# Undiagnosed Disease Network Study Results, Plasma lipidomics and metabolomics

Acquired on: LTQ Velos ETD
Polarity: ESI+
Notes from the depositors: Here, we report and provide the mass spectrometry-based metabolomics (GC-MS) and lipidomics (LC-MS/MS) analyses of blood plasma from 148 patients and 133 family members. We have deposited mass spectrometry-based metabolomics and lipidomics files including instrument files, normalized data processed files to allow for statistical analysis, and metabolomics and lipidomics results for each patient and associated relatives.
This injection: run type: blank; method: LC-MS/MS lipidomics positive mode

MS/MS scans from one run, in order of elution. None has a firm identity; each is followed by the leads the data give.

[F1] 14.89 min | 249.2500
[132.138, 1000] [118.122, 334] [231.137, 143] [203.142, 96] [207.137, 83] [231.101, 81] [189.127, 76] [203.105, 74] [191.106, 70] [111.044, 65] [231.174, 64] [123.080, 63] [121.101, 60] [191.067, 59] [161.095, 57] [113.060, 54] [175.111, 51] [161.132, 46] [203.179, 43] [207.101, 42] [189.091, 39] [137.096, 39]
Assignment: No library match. Formula: undetermined.

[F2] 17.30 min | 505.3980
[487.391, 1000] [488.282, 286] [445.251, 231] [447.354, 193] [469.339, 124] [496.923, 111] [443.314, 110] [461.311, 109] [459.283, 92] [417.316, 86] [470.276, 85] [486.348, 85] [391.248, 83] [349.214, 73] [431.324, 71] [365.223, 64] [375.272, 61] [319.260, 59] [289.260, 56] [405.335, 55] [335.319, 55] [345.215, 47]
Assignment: Tentative composition C30H53N2O4+. A better scan would help confirm this.

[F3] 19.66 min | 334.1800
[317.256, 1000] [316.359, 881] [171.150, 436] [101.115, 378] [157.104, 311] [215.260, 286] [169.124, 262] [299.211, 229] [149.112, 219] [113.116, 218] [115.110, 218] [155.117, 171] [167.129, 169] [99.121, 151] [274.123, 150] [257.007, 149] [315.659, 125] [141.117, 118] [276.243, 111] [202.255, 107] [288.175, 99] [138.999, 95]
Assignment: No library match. Formula: undetermined. Fragments with one fitting formula: 167.129 C8H15N4+, 155.117 C8H15N2O+.

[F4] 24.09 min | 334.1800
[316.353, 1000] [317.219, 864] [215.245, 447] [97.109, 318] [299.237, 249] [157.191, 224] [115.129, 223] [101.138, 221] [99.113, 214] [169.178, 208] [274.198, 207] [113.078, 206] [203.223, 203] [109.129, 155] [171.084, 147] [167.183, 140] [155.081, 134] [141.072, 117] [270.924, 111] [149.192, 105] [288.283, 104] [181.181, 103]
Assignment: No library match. Formula: undetermined. Fragments with one fitting formula: 155.081 C7H11N2O2+.

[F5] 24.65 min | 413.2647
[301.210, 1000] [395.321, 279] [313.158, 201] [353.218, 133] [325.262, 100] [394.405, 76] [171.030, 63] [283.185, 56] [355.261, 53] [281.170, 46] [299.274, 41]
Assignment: Tentative composition C24H38NaO4+. This ion alone may not settle the call.
